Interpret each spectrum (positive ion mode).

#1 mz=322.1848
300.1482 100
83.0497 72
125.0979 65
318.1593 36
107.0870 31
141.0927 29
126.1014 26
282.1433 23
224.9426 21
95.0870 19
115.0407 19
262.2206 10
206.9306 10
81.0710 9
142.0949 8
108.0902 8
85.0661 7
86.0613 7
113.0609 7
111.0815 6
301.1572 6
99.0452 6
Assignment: Tentative composition C14H28NO7+. This scan alone may not settle the call. Much of the strong signal is not assigned to this ion. RT 3.7 min.

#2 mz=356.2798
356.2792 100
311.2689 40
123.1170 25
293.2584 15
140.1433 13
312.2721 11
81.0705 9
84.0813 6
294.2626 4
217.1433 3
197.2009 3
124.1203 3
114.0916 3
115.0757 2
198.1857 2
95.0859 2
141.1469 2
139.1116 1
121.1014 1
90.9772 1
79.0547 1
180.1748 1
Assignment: C20H38NO4+; most likely C20H37NO4 as [M+H]+. No structure assigned. RT 3.9 min.

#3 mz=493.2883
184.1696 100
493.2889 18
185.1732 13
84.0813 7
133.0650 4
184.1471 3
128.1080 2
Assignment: Tentative composition C24H42N2NaO7+. This scan alone may not settle the call. Confidence 0.69. RT 3.7 min.
Annotated peaks: 493.2889 C24H42N2NaO7+ precursor; 184.1696 C11H22NO+; 133.0650 C9H9O+; 84.0813 C5H10N+

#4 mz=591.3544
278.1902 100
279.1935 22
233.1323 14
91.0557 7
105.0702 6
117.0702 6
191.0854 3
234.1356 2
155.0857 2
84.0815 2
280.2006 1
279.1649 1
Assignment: Small ions: 117.0702 C9H9+, 105.0702 C8H9+. No confident formula. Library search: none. RT 3.8 min.

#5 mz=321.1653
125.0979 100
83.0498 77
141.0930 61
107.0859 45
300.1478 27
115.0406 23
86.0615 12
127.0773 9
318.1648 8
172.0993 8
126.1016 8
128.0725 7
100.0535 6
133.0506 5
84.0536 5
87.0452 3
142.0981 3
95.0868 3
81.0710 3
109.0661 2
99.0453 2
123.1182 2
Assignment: Tentative composition C13H25N2O7+. Another ion of the same compound would help confirm this. Much of the strong signal is not assigned to this ion. RT 3.8 min.

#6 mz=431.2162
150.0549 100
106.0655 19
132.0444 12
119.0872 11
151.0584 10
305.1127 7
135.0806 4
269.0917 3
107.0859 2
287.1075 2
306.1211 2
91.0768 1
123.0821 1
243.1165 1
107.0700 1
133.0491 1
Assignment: C23H31N2O6+; most likely C23H30N2O6 as [M+H]+. No structure assigned. Likely class: Benzene and substituted derivatives. This scan alone may not settle the call. Confidence 0.82. RT 3.9 min.
Annotated peaks: 305.1127 C15H17N2O5+; 150.0549 C8H8NO2+; 135.0806 C9H11O+; 132.0444 C8H6NO+; 106.0655 C7H8N+
Candidates for C23H30N2O6 [M+H]+, with the chance of each: O=C(Nc1ccc(Cc2ccc(NC(=O)OCCCCO)cc2)cc1)OCCCCO 0.09; CC(C)(CO)OC(=O)Nc1ccc(Cc2ccc(NC(=O)OC(C)(C)CO)cc2)cc1 (in silico) 0.03; not listed 0.88

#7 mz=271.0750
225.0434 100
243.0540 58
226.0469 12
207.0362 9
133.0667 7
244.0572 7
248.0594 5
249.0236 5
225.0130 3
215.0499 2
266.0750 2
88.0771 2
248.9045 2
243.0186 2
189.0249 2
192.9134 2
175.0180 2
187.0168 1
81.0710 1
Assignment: Reads as siloxane background ion. Confidence 0.95. RT 3.7 min.

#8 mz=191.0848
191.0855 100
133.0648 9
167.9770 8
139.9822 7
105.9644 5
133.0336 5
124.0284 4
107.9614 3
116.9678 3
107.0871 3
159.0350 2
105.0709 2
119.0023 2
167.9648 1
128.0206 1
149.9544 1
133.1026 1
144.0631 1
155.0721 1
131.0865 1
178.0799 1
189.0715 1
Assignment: Tentative composition C15H11+. Possibly formed in the source. RT 3.8 min.

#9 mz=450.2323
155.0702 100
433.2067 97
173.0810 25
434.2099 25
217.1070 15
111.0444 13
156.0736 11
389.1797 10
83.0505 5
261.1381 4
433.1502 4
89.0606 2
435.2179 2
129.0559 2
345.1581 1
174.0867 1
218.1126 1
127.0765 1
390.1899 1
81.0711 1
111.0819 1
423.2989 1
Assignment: Likely 1,4,7,14,17,20-hexaoxacyclohexacosane-8,13,21,26-tetrone, O=C1CCCCC(=O)OCCOCCOC(=O)CCCCC(=O)OCCOCCO1 (C20H32O10, [M+NH4]+). Likely class: Carboxylic acids and derivatives. Confidence 0.74. RT 3.8 min.
Annotated peaks: 433.2067 C20H33O10+ (loss of NH3); 217.1070 C10H17O5+; 173.0810 C8H13O4+; 155.0702 C8H11O3+; 111.0444 C6H7O2+
Candidates for C20H32O10 [M+NH4]+, with the chance of each: 1,4,7,14,17,20-hexaoxacyclohexacosane-8,13,21,26-tetrone, O=C1CCCCC(=O)OCCOCCOC(=O)CCCCC(=O)OCCOCCO1 0.74; not listed 0.26

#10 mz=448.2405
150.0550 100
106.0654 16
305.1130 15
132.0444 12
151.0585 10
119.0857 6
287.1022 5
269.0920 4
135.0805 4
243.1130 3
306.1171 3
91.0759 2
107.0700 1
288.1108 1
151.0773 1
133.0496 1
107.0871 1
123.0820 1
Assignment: Small ions: 119.0857 C9H11+, 106.0654 C7H8N+. No confident formula. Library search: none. RT 3.9 min.

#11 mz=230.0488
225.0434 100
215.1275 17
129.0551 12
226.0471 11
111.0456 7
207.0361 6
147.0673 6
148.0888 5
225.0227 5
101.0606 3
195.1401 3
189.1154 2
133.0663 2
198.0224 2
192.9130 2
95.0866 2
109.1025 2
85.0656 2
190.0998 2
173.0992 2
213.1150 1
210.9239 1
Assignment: Reads as siloxane background ion. Confidence 0.95. RT 3.7 min.

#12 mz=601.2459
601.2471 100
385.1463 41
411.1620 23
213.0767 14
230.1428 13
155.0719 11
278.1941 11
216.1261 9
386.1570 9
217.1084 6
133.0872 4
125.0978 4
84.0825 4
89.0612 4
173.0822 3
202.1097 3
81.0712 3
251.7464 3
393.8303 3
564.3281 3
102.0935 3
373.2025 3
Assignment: C26H42NaO14+; most likely C26H42O14 as [M+Na]+. No structure assigned. This scan alone may not settle the call. Confidence 0.73. RT 3.8 min.
Annotated peaks: 601.2471 C26H42NaO14+ precursor; 411.1620 C18H28NaO9+; 385.1463 C16H26NaO9+; 217.1084 C10H17O5+; 213.0767 C10H13O5+; 173.0822 C8H13O4+; 133.0872 C6H13O3+

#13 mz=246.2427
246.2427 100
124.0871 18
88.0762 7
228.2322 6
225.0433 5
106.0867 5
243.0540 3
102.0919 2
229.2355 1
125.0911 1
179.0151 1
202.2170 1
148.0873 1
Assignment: Composition C14H32NO2+; not identified further. RT 3.7 min.

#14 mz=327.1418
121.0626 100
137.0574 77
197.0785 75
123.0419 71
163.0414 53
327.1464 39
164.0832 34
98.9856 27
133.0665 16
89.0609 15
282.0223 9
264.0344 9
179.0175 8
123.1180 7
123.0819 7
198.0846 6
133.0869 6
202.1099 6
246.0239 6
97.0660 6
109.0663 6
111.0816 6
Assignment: Tentative composition C14H24NaO7+. Another ion of the same compound would help confirm this. Confidence 0.68. RT 3.7 min.
Annotated peaks: 197.0785 C8H14NaO4+; 179.0175 C3H8NaO7+; 164.0832 C10H12O2+•; 137.0574 C6H10NaO2+; 133.0869 C6H13O3+; 123.0419 C5H8NaO2+; 121.0626 C6H10NaO+; 111.0816 C7H11O+; 97.0660 C6H9O+; 89.0609 C4H9O2+

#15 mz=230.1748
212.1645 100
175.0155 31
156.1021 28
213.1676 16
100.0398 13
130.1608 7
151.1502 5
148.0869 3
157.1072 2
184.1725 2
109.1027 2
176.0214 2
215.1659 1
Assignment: Tentative composition C12H24NO3+. Another ion of the same compound would help confirm this. Confidence 0.71. RT 3.9 min.
Annotated peaks: 212.1645 C12H22NO2+ (loss of H2O); 156.1021 C8H14NO2+ (loss of C4H10O); 100.0398 C4H6NO2+

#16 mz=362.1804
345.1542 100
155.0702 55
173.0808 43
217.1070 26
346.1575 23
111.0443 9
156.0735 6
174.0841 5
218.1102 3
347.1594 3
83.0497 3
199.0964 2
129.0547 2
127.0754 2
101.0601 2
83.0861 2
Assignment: Tentatively 1,4,11,14-tetraoxacycloicosane-5,10,15,20-tetrone, O=C1CCCCC(=O)OCCOC(=O)CCCCC(=O)OCCO1 (C16H24O8, [M+NH4]+). Likely class: Carboxylic acids and derivatives. Confidence 0.54. RT 3.8 min.
Annotated peaks: 345.1542 C16H25O8+ (loss of NH3); 217.1070 C10H17O5+; 173.0808 C8H13O4+; 155.0702 C8H11O3+; 111.0443 C6H7O2+
Candidates for C16H24O8 [M+NH4]+, with the chance of each: 1,4,11,14-tetraoxacycloicosane-5,10,15,20-tetrone, O=C1CCCCC(=O)OCCOC(=O)CCCCC(=O)OCCO1 0.54; 1,6,11,16-tetraoxacycloicosane-2,5,12,15-tetrone, O=C1CCC(=O)OCCCCOC(=O)CCC(=O)OCCCCO1 0.03; not listed 0.43

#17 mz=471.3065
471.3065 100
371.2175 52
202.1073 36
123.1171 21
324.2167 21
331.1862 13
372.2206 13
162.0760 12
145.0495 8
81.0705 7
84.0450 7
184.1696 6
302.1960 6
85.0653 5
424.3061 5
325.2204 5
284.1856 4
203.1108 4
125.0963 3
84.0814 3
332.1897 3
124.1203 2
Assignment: Tentative composition C24H43N2O7+. Confidence 0.78. RT 3.7 min.
Annotated peaks: 471.3065 C24H43N2O7+ precursor; 371.2175 C18H31N2O6+; 331.1862 C15H27N2O6+; 324.2167 C18H30NO4+; 302.1960 C15H28NO5+; 284.1856 C15H26NO4+; 202.1073 C9H16NO4+; 184.1696 C11H22NO+; 162.0760 C6H12NO4+; 145.0495 C6H9O4+; 125.0963 C8H13O+; 85.0653 C5H9O+; 84.0814 C5H10N+; 84.0450 C4H6NO+; 81.0705 C6H9+

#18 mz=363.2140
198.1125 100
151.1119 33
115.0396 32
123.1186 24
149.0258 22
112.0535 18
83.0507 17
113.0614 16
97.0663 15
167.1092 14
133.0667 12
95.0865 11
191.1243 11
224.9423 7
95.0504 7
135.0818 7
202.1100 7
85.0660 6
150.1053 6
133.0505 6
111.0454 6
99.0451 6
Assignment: Tentative composition C19H32NaO5+. Another ion of the same compound would help confirm this. Much of the strong signal is not assigned to this ion. RT 3.7 min.

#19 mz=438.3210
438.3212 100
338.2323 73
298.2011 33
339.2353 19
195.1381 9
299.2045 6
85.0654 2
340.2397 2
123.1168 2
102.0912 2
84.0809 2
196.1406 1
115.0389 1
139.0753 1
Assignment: Tentative composition C25H44NO5+. Another ion of the same compound would help confirm this. Confidence 0.57. RT 3.7 min.
Annotated peaks: 438.3212 C25H44NO5+ precursor; 338.2323 C19H32NO4+; 298.2011 C16H28NO4+; 195.1381 C12H19O2+

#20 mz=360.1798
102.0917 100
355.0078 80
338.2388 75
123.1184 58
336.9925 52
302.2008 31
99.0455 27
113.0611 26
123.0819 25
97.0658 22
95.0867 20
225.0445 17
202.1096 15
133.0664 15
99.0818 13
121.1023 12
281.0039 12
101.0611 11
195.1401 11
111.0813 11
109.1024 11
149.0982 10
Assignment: Tentative composition C20H26NO5+. This scan alone may not settle the call. Much of the strong signal is not assigned to this ion. RT 3.7 min.

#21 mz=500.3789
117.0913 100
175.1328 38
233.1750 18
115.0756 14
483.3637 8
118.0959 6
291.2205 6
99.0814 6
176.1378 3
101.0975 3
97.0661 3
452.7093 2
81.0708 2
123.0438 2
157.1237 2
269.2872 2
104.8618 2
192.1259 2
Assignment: Likely PPG (8), CC(O)COC(C)COC(C)COC(C)COC(C)COC(C)COC(C)COC(C)CO (C24H50O9, [M+NH4]+). Likely class: Organooxygen compounds. Confidence 0.76. RT 3.9 min.
Annotated peaks: 233.1750 C12H25O4+; 175.1328 C9H19O3+; 117.0913 C6H13O2+; 115.0756 C6H11O2+; 99.0814 C6H11O+
Candidates for C24H50O9 [M+NH4]+, with the chance of each: PPG (8), CC(O)COC(C)COC(C)COC(C)COC(C)COC(C)COC(C)COC(C)CO 0.76; OCCCOCCCOCCCOCCCOCCCOCCCOCCCOCCCO 0.05; CC(O)COC(C)COC(C)COC(C)COCC(C)OCC(C)OCC(C)OCC(C)O 0.04; not listed 0.15

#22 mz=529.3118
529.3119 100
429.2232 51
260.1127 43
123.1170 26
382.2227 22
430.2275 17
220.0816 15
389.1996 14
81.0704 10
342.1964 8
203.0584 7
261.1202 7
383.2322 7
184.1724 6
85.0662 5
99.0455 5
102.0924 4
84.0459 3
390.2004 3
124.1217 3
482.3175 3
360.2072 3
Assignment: Small ions: 102.0924 C5H12NO+, 81.0704 C6H9+. No confident formula. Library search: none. RT 3.9 min.

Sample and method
Listed for the study as a whole: Homo sapiens, environmental samples
MS platform: Orbitrap (Q-Exactive)
Study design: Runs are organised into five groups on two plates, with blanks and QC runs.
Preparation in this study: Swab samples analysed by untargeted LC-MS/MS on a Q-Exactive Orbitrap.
Material: swab
Repository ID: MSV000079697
